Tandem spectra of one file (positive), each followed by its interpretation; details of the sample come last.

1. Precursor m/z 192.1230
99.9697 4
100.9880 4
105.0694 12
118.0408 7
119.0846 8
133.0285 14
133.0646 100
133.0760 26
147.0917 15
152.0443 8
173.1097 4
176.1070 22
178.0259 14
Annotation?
Unassigned. Retention time: 287 s.

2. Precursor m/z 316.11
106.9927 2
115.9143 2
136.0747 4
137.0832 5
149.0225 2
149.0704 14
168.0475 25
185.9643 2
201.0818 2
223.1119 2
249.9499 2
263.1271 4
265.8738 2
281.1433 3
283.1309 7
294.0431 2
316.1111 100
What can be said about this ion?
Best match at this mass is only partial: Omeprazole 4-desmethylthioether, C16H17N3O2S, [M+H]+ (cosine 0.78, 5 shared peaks). Retention time: 317 s.

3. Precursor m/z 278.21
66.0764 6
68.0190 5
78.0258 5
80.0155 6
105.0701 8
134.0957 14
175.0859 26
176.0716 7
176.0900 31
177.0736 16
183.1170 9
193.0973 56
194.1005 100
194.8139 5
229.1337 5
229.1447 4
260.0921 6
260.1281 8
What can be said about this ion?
Unknown. Retention time: 325 s.

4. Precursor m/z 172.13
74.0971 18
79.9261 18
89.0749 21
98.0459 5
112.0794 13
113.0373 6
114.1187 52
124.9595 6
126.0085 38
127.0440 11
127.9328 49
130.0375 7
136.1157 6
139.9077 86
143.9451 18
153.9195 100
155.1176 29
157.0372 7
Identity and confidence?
Unknown. Retention time: 330 s.

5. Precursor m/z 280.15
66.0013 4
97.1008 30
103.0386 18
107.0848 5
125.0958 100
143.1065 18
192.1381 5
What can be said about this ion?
Not annotated. Retention time: 459 s.

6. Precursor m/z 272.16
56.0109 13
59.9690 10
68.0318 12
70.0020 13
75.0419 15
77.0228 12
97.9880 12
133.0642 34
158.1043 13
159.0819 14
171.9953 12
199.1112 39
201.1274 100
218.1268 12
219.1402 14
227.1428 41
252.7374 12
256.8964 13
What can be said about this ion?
No annotation. Retention time: 494 s.

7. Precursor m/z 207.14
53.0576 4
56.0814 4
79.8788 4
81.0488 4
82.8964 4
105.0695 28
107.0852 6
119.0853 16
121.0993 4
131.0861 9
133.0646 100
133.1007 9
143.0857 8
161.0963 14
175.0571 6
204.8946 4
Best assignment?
No annotation. Retention time: 514 s.

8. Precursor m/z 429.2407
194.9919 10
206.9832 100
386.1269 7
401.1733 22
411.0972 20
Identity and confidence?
No annotation. Retention time: 546 s.

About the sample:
MS platform: LTQ Orbitrap XL
Preparation in this study: LC-HRMS/MS on LTQ Orbitrap XL, positive electrospray ionization mode.
Study design: Non-target screening of polar organic contaminants in Swiss wastewater effluent using high resolution MS/MS.
Sample metadata: material: wastewater effluent; method: positive mode, LTQ Orbitrap XL
Project: Characterising Swiss Wastewater with HR-MS/MS 2014
Tags: Wastewater effluent
